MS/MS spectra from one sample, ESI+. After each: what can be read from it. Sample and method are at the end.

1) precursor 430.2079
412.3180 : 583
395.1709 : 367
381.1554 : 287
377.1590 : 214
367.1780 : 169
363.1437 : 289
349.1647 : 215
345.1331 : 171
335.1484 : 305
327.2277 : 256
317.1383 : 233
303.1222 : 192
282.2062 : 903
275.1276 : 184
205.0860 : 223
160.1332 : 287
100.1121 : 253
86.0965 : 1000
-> Best ion formula, uncertain: C20H32NO9+. It comes off at 6.5 min.
Peak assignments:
- 86.0965 = C5H12N+
- 100.1121 = C6H14N+
- 160.1332 = C8H18NO2+
- 205.0860 = C12H13O3+
- 282.2062 = C16H28NO3+
- 303.1222 = C17H19O5+
- 317.1383 = C18H21O5+
- 335.1484 = C18H23O6+ (loss of C2H9NO3)
- 345.1331 = C19H21O6+ (loss of CH11NO3)
- 349.1647 = C19H25O6+ (loss of CH7NO3)
- 363.1437 = C19H23O7+ (loss of CH9NO2)
- 377.1590 = C20H25O7+ (loss of 2 H2O + NH3)
- 381.1554 = C19H25O8+ (loss of CH7NO)
- 395.1709 = C20H27O8+ (loss of H2O + NH3)

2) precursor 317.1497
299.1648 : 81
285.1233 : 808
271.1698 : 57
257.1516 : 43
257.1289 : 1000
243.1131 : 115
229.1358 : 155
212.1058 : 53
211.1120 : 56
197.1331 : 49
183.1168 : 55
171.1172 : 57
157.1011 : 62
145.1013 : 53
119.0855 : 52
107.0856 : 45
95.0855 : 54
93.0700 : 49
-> Likely formula C17H20N2O4 ([M+H]+, ion C17H21N2O4+). It comes off at 7.0 min.
Peak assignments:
- 93.0700 = C7H9+
- 95.0855 = C7H11+
- 107.0856 = C8H11+
- 119.0855 = C9H11+
- 145.1013 = C11H13+
- 157.1011 = C12H13+
- 171.1172 = C13H15+
- 183.1168 = C14H15+
- 197.1331 = C15H17+
- 211.1120 = C15H15O+
- 243.1131 = C14H15N2O2+ (loss of C3H6O2)
- 257.1289 = C15H17N2O2+ (loss of C2H4O2)
- 285.1233 = C16H17N2O3+ (loss of CH4O)

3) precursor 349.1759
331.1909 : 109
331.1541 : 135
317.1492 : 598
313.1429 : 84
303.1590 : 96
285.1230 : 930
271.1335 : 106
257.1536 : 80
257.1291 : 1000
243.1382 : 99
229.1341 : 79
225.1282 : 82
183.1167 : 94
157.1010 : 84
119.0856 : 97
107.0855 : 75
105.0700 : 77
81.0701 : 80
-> Likely formula C18H24N2O5 ([M+H]+, ion C18H25N2O5+). It comes off at 7.0 min.
Peak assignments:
- 81.0701 = C6H9+
- 105.0700 = C8H9+
- 107.0855 = C8H11+
- 119.0856 = C9H11+
- 157.1010 = C12H13+
- 183.1167 = C14H15+
- 225.1282 = C16H17O+
- 229.1341 = C14H17N2O+
- 243.1382 = C16H19O2+
- 257.1291 = C15H17N2O2+ (loss of C3H8O3)
- 257.1536 = C17H21O2+ (loss of CH4N2O3)
- 271.1335 = C17H19O3+ (loss of CH6N2O2)
- 285.1230 = C16H17N2O3+ (loss of C2H8O2)
- 317.1492 = C17H21N2O4+ (loss of CH4O)

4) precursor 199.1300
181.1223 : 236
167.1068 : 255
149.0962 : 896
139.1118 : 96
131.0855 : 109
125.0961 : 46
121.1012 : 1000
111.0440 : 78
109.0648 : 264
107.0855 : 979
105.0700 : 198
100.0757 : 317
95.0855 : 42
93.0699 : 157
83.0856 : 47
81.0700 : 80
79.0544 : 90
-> Formula: undetermined. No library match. It comes off at 7.5 min.

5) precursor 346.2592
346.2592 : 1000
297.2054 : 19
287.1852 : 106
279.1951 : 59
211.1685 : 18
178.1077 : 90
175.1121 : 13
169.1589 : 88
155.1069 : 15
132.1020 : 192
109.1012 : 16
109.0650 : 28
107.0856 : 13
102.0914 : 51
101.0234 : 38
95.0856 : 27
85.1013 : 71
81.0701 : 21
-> Likely formula C18H35NO5 ([M+H]+, ion C18H36NO5+). It comes off at 7.9 min.
Candidates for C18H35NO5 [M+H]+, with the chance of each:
- CCCCCCCCCCC(=O)OC(C[N+](C)(C)C)C(O)C(=O)[O-] (in silico), p=0.15
- something else, p=0.85
Peak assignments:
- 81.0701 = C6H9+
- 85.1013 = C6H13+
- 95.0856 = C7H11+
- 101.0234 = C4H5O3+
- 102.0914 = C5H12NO+
- 107.0856 = C8H11+
- 109.0650 = C7H9O+
- 109.1012 = C8H13+
- 132.1020 = C6H14NO2+
- 155.1069 = C9H15O2+
- 169.1589 = C11H21O+
- 175.1121 = C12H15O+
- 178.1077 = C7H16NO4+
- 279.1951 = C17H27O3+ (loss of CH9NO2)
- 287.1852 = C15H27O5+ (loss of C3H9N)
- 297.2054 = C17H29O4+ (loss of CH7NO)
- 346.2592 = precursor

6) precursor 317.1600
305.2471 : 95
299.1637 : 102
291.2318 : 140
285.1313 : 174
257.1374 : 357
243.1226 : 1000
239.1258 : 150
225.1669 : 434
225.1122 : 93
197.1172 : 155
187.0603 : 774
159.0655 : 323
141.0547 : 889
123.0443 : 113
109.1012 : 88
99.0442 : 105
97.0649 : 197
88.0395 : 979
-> Likely formula C15H24O7 ([M+H]+, ion C15H25O7+). It comes off at 7.7 min.
Peak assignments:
- 97.0649 = C6H9O+
- 99.0442 = C5H7O2+
- 109.1012 = C8H13+
- 123.0443 = C7H7O2+
- 141.0547 = C7H9O3+
- 159.0655 = C7H11O4+
- 187.0603 = C8H11O5+
- 197.1172 = C11H17O3+
- 225.1122 = C12H17O4+ (loss of C3H8O3)
- 243.1226 = C12H19O5+ (loss of C3H6O2)

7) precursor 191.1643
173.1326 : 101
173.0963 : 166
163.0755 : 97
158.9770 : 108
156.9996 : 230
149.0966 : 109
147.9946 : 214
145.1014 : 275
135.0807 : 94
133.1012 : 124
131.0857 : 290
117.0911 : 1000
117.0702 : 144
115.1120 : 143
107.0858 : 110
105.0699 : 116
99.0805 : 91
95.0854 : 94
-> Likely formula C10H22O3 ([M+H]+, ion C10H23O3+). It comes off at 6.7 min.

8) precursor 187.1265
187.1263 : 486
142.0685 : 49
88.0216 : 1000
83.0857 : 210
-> [M+H]+ of C9H18N2S, probably 3-cyclohexyl-1,1-dimethylthiourea, CN(C)C(=S)NC1CCCCC1. It comes off at 7.2 min.
Candidates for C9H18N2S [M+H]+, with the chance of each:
- 3-cyclohexyl-1,1-dimethylthiourea, CN(C)C(=S)NC1CCCCC1, p=0.76
- something else, p=0.24
Peak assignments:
- 83.0857 = C6H11+ (piece *C1CCCCC1)
- 88.0216 = C3H6NS+ (loss of C6H13N)
- 142.0685 = C7H12NS+ (loss of C2H7N)
- 187.1263 = precursor

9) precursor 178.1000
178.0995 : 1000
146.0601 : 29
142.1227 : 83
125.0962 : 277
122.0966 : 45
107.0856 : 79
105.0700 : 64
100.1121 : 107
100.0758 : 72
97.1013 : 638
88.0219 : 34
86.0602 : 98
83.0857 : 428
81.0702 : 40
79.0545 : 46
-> [M+H]+ of C8H16ClNO; best candidate, uncertain: 8-chlorooctanamide, NC(=O)CCCCCCCCl. It comes off at 6.6 min.
Candidates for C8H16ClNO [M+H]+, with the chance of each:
- 8-chlorooctanamide, NC(=O)CCCCCCCCl, p=0.64
- something else, p=0.36
Peak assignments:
- 79.0545 = C6H7+ (loss of C2H10ClNO)
- 81.0702 = C6H9+ (loss of C2H8ClNO)
- 83.0857 = C6H11+ (loss of C2H6ClNO)
- 86.0602 = C4H8NO+ (loss of C4H9Cl)
- 97.1013 = C7H13+ (loss of CH4ClNO)
- 100.0758 = C5H10NO+ (loss of C3H7Cl)
- 100.1121 = C6H14N+ (loss of C2H3ClO)
- 142.1227 = C8H16NO+ (loss of HCl)
- 178.0995 = precursor

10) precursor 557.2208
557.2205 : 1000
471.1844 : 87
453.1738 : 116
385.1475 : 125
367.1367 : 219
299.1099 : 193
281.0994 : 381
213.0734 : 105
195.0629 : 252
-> [M+Na]+ of C24H38O13, probably CC(O)CC(=O)OC(C)CC(=O)OC(C)CC(=O)OC(C)CC(=O)OC(C)CC(=O)OC(C)CC(=O)O. Likely class: Carboxylic acids and derivatives. It comes off at 8.1 min.
Candidates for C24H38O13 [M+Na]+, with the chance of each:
- CC(O)CC(=O)OC(C)CC(=O)OC(C)CC(=O)OC(C)CC(=O)OC(C)CC(=O)OC(C)CC(=O)O, p=0.79
- something else, p=0.21
Peak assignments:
- 195.0629 = C8H12NaO4+
- 213.0734 = C8H14NaO5+
- 281.0994 = C12H18NaO6+
- 299.1099 = C12H20NaO7+
- 367.1367 = C16H24NaO8+
- 385.1475 = C16H26NaO9+
- 453.1738 = C20H30NaO10+
- 471.1844 = C20H32NaO11+ (loss of C4H6O2)
- 557.2205 = precursor

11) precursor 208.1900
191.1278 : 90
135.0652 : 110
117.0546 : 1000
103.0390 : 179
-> Formula: undetermined. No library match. It comes off at 6.9 min.

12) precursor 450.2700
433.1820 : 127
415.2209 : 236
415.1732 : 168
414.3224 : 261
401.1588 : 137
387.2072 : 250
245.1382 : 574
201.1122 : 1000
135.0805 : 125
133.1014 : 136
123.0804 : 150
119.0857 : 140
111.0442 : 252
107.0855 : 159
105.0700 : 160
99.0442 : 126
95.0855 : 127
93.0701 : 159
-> Best ion formula, uncertain: C21H40NO9+. It comes off at 8.1 min.
Peak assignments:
- 93.0701 = C7H9+
- 95.0855 = C7H11+
- 99.0442 = C5H7O2+
- 105.0700 = C8H9+
- 107.0855 = C8H11+
- 111.0442 = C6H7O2+
- 119.0857 = C9H11+
- 123.0804 = C8H11O+
- 133.1014 = C10H13+
- 135.0805 = C9H11O+
- 201.1122 = C10H17O4+
- 245.1382 = C12H21O5+

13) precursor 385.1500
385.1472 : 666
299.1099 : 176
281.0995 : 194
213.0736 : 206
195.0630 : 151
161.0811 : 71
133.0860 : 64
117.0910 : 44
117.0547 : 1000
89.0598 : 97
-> Fragments with one fitting formula: 161.0811 C7H13O4+, 133.0860 C6H13O3+, 117.0547 C5H9O3+, 89.0598 C4H9O2+. Formula: undetermined. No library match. It comes off at 6.2 min.

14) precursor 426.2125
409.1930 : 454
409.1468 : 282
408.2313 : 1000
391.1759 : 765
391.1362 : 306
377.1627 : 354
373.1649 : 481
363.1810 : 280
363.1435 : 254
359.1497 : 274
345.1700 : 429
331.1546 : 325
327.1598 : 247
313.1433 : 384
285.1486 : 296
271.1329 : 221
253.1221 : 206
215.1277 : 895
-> Likely formula C21H28O8 ([M+NH4]+, ion C21H32NO8+). It comes off at 6.3 min.
Peak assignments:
- 215.1277 = C11H19O4+
- 285.1486 = C18H21O3+
- 313.1433 = C19H21O4+
- 327.1598 = C20H23O4+ (loss of CH9NO4)
- 331.1546 = C19H23O5+ (loss of C2H9NO3)
- 345.1700 = C20H25O5+ (loss of CH7NO3)
- 359.1497 = C20H23O6+ (loss of CH9NO2)
- 363.1435 = C19H23O7+ (loss of C2H9NO)
- 363.1810 = C20H27O6+ (loss of CH5NO2)
- 373.1649 = C21H25O6+ (loss of 2 H2O + NH3)
- 391.1759 = C21H27O7+ (loss of H2O + NH3)

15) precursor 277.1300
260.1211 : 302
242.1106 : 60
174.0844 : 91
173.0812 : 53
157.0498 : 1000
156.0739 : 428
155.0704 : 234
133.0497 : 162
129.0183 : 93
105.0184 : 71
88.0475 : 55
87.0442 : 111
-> [M+H]+ of C12H20O7; a weak lead is Triethyl citrate, CCOC(=O)CC(O)(CC(=O)OCC)C(=O)OCC or something close to it. It comes off at 6.8 min.
Candidates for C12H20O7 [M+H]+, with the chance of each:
- Triethyl citrate, CCOC(=O)CC(O)(CC(=O)OCC)C(=O)OCC, p=0.20
- something else, p=0.80
Peak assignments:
- 87.0442 = C4H7O2+
- 105.0184 = C3H5O4+
- 129.0183 = C5H5O4+
- 133.0497 = C5H9O4+
- 155.0704 = C8H11O3+
- 157.0498 = C7H9O4+
- 173.0812 = C8H13O4+

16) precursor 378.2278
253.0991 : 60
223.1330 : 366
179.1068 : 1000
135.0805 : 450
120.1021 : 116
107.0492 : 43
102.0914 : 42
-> [M+NH4]+ of C21H28O5, probably CC(C)(c1ccc(OCCO)cc1)c1ccc(OCCOCCO)cc1. It comes off at 8.2 min.
Candidates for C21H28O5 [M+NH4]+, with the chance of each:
- CC(C)(c1ccc(OCCO)cc1)c1ccc(OCCOCCO)cc1, p=0.80
- something else, p=0.20
Peak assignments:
- 107.0492 = C7H7O+
- 135.0805 = C9H11O+
- 179.1068 = C11H15O2+ (piece *C(C)(C)c1ccc(OCCO)cc1)
- 223.1330 = C13H19O3+ (piece *C(C)(C)c1ccc(OCCOCCO)cc1)

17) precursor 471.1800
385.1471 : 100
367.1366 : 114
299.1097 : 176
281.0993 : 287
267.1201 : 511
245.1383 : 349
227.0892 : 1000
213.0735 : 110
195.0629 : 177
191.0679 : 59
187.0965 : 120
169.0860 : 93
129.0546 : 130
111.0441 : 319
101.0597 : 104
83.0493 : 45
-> Fragments with one fitting formula: 129.0546 C6H9O3+, 111.0441 C6H7O2+, 101.0597 C5H9O2+. Formula: undetermined. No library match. It comes off at 7.2 min.

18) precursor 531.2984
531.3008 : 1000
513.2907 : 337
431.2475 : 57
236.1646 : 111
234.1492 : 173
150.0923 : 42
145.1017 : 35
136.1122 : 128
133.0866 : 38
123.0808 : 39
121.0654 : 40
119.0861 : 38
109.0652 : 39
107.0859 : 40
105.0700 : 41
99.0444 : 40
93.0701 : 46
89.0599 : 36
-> Fragments with one fitting formula: 145.1017 C11H13+, 136.1122 C9H14N+, 123.0808 C8H11O+, 121.0654 C8H9O+, 119.0861 C9H11+, 109.0652 C7H9O+, 107.0859 C8H11+, 105.0700 C8H9+, 99.0444 C5H7O2+, 93.0701 C7H9+, 89.0599 C4H9O2+. Formula: undetermined. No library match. It comes off at 7.3 min.

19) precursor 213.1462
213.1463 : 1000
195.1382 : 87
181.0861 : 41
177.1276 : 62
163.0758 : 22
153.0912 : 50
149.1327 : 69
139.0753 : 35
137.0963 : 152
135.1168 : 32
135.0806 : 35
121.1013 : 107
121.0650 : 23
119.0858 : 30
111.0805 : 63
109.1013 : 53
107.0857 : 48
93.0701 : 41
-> Composition C10H22NaO3+; not identified further. This ion alone may not settle the call. It comes off at 6.7 min.

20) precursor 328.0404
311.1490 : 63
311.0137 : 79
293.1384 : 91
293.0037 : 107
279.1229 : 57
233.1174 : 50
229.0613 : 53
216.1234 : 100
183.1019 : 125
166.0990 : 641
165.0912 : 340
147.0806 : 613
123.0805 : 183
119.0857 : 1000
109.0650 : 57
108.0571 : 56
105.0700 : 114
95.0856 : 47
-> Losses from the precursor: H2O + NH3 to 293.0037. Fragments with one fitting formula: 123.0805 C8H11O+, 119.0857 C9H11+, 109.0650 C7H9O+, 105.0700 C8H9+. Ranked ion formulas (unconfirmed): C14H15ClNO4S+ (77% of fragment height). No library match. It comes off at 6.9 min.

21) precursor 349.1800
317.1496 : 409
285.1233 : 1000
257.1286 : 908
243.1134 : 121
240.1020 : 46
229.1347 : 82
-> Likely metal adduct ion. It comes off at 6.9 min.

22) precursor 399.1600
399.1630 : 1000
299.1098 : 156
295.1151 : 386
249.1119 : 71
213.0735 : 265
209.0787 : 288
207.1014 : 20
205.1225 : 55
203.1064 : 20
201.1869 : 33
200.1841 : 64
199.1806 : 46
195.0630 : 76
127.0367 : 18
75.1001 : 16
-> Best ion formula, uncertain: C17H28NaO9+. It comes off at 7.5 min.
Peak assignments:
- 127.0367 = C4H8NaO3+
- 195.0630 = C8H12NaO4+
- 203.1064 = C13H15O2+
- 205.1225 = C13H17O2+
- 207.1014 = C12H15O3+
- 209.0787 = C9H14NaO4+
- 213.0735 = C8H14NaO5+
- 249.1119 = C14H17O4+
- 295.1151 = C13H20NaO6+
- 299.1098 = C12H20NaO7+
- 399.1630 = precursor

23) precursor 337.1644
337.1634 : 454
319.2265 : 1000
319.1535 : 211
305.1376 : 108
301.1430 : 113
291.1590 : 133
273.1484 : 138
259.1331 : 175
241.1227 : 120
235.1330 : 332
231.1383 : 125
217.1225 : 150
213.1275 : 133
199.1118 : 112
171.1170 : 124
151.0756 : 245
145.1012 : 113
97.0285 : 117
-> Likely formula C18H24O6 ([M+H]+, ion C18H25O6+). It comes off at 7.4 min.
Peak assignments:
- 97.0285 = C5H5O2+
- 145.1012 = C11H13+
- 151.0756 = C9H11O2+
- 171.1170 = C13H15+
- 199.1118 = C14H15O+
- 213.1275 = C15H17O+
- 217.1225 = C14H17O2+
- 231.1383 = C15H19O2+
- 235.1330 = C14H19O3+
- 241.1227 = C16H17O2+ (loss of C2H8O4)
- 259.1331 = C16H19O3+ (loss of C2H6O3)
- 273.1484 = C17H21O3+ (loss of CH2O2 + H2O)
- 291.1590 = C17H23O4+ (loss of CH2O2)
- 301.1430 = C18H21O4+ (loss of 2 H2O)
- 319.1535 = C18H23O5+ (loss of H2O)
- 337.1634 = precursor

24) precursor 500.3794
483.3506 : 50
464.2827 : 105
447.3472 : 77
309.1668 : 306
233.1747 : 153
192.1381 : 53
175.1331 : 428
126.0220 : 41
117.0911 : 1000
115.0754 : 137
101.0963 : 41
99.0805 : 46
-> Likely PPG (8), CC(O)COC(C)COC(C)COC(C)COC(C)COC(C)COC(C)COC(C)CO or a close isomer (C24H50O9, [M+NH4]+). Likely class: Organooxygen compounds. It comes off at 7.8 min.
Candidates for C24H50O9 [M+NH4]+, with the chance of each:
- PPG (8), CC(O)COC(C)COC(C)COC(C)COC(C)COC(C)COC(C)COC(C)CO, p=0.20
- something else, p=0.80
Peak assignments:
- 99.0805 = C6H11O+
- 101.0963 = C6H13O+
- 115.0754 = C6H11O2+
- 117.0911 = C6H13O2+
- 175.1331 = C9H19O3+
- 192.1381 = C12H18NO+
- 233.1747 = C12H25O4+

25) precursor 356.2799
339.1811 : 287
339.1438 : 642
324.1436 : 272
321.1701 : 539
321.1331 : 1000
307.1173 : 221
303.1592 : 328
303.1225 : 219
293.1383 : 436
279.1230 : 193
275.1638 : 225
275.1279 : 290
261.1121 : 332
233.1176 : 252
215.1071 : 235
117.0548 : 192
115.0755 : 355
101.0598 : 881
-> Fragments with one fitting formula: 117.0548 C5H9O3+, 115.0755 C6H11O2+, 101.0598 C5H9O2+. Formula: undetermined. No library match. It comes off at 6.3 min.

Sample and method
Source given for the study: environmental samples
Mass spectrometer: Q Exactive
Study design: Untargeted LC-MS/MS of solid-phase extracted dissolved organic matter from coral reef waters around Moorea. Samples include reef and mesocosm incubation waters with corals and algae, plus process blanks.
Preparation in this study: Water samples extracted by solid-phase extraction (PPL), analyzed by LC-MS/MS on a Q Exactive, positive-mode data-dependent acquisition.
Extract: solid-phase extraction (PPL)
Setting: coral reef, Moorea
Material: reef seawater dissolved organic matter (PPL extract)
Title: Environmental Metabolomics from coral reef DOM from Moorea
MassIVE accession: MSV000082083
